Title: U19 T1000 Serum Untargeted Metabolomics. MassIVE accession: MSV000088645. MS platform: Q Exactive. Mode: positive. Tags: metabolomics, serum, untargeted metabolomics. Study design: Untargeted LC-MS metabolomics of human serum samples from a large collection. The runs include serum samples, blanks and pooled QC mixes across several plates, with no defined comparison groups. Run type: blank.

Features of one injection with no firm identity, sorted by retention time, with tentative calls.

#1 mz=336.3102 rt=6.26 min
55.055, 6 (C4H7+); 57.070, 22 (C4H9+); 67.055, 6 (C5H7+); 69.070, 15 (C5H9+); 71.049, 4 (C4H7O+); 71.086, 20 (C5H11+); 80.948, 10; 81.070, 17 (C6H9+); 83.086, 13 (C6H11+); 85.065, 5 (C5H9O+); 85.101, 13 (C6H13+); 89.060, 99; 90.063, 5; 90.977, 8; 91.891, 5; 95.086, 22 (C7H11+); 97.065, 7 (C6H9O+); 97.101, 8 (C7H13+); 107.070, 5 (C4H11O3+); 107.086, 7 (C8H11+); 109.101, 22 (C8H13+); 111.117, 6 (C8H15+); 121.101, 9; 123.081, 5 (C8H11O+); 123.117, 10; 133.086, 18; 133.102, 6 (C10H13+); 135.117, 8 (C10H15+); 147.117, 5 (C11H15+ (C7H27NO4 lost)); 149.133, 6 (C11H17+ (C7H25NO4 lost)); 151.097, 100 (C6H15O4+ (C12H27N lost)); 152.100, 6; 319.264, 7; 319.284, 5 (C18H39O4+ (NH3 lost)); 319.301, 4.
ID: [M+NH4]+ of C18H38O4; probably Triethylene Glycol Monododecyl Ether, CCCCCCCCCCCCOCCOCCOCCO or a near isomer. Class: Organooxygen compounds.
Candidates for C18H38O4 [M+NH4]+, with the chance of each: 0.49 Triethylene Glycol Monododecyl Ether, CCCCCCCCCCCCOCCOCCOCCO | 0.51 something else

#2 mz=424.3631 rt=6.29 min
57.070, 13 (C4H9+); 69.070, 6 (C5H9+); 71.086, 11 (C5H11+); 81.070, 6 (C6H9+); 83.086, 7 (C6H11+); 85.101, 5 (C6H13+); 87.044, 16 (C4H7O2+); 89.060, 100; 90.063, 7; 90.977, 16; 95.086, 11 (C7H11+); 97.101, 5 (C7H13+); 101.060, 17 (C5H9O2+); 107.086, 4 (C8H11+); 109.101, 8 (C8H13+); 121.101, 6; 123.117, 4; 133.086, 64; 149.024, 10; 151.097, 6 (C6H15O4+); 175.097, 13 (C8H15O4+); 177.112, 9; 195.123, 6 (C8H19O5+); 239.149, 59 (C10H23O6+ (C12H27N lost)); 240.153, 7; 385.178, 41.
ID: [M+NH4]+ of C22H46O6; probably Laureth-5, CCCCCCCCCCCCOCCOCCOCCOCCOCCO or a near isomer. Class: Organooxygen compounds.
Candidates for C22H46O6 [M+NH4]+, with the chance of each: 0.46 Laureth-5, CCCCCCCCCCCCOCCOCCOCCOCCOCCO | 0.17 CCCCCCCCCCC(C)OCCOCCOCCOCCOCCO | 0.09 CCCCCCCCCC(CC)OCCOCCOCCOCCOCCO | 0.04 CCCCCCCC(CCCC)OCCOCCOCCOCCOCCO | 0.24 something else

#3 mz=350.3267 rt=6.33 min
89.060, 69; 133.086, 12; 151.097, 100 (C6H15O4+ (C13H29N lost)); 152.100, 7.
ID: Tentatively 2-[2-(2-tridecoxyethoxy)ethoxy]ethanol, CCCCCCCCCCCCCOCCOCCOCCO or a related isomer (C19H40O4, [M+NH4]+). Class: Organooxygen compounds.
Candidates for C19H40O4 [M+NH4]+, with the chance of each: 0.50 2-[2-(2-tridecoxyethoxy)ethoxy]ethanol, CCCCCCCCCCCCCOCCOCCOCCO | 0.09 2-[2-(2-tridecan-2-yloxyethoxy)ethoxy]ethanol, CCCCCCCCCCCC(C)OCCOCCOCCO | 0.41 something else

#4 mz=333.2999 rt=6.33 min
89.060, 100; 90.063, 4; 107.070, 5 (C4H11O3+); 133.086, 12; 151.097, 62 (C6H15O4+ (C13H26 lost)); 152.100, 4.
ID: [M+H]+ of C19H40O4; probably 2-[2-(2-tridecoxyethoxy)ethoxy]ethanol, CCCCCCCCCCCCCOCCOCCOCCO or a near isomer. Class: Organooxygen compounds.
Candidates for C19H40O4 [M+H]+, with the chance of each: 0.70 2-[2-(2-tridecoxyethoxy)ethoxy]ethanol, CCCCCCCCCCCCCOCCOCCOCCO | 0.30 something else

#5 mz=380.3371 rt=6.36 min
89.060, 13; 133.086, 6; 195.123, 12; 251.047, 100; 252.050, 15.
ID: Composition C20H46NO5+; not identified further. Much of the strong signal is not assigned to this ion.

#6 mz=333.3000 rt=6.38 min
57.070, 18 (C4H9+); 67.055, 8 (C5H7+); 69.070, 8 (C5H9+); 71.086, 14 (C5H11+); 80.948, 6; 81.070, 16 (C6H9+); 83.086, 7 (C6H11+); 85.101, 7 (C6H13+); 89.060, 100; 90.063, 14; 90.977, 9; 93.070, 4 (C7H9+); 95.086, 21 (C7H11+); 97.101, 7 (C7H13+); 107.070, 7 (C4H11O3+); 107.086, 5 (C8H11+); 109.101, 12 (C8H13+); 121.101, 7; 123.117, 6; 133.086, 13; 135.117, 7 (C10H15+ (C9H26O4 lost)); 151.097, 78 (C6H15O4+ (C13H26 lost)); 152.100, 13; 153.101, 5; 161.132, 6 (C12H17+ (C7H24O4 lost)); 175.148, 4 (C13H19+ (C6H22O4 lost)); 189.164, 4.
ID: Tentatively 2-[2-(2-tridecoxyethoxy)ethoxy]ethanol, CCCCCCCCCCCCCOCCOCCOCCO or a related isomer (C19H40O4, [M+H]+). Class: Organooxygen compounds.
Candidates for C19H40O4 [M+H]+, with the chance of each: 0.70 2-[2-(2-tridecoxyethoxy)ethoxy]ethanol, CCCCCCCCCCCCCOCCOCCOCCO | 0.30 something else

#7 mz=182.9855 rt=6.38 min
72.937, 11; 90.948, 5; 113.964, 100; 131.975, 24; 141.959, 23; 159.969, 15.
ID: Reads as inorganic or metal-containing ion.

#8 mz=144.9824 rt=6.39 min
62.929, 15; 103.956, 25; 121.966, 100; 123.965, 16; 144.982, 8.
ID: Reads as inorganic or metal-containing ion.
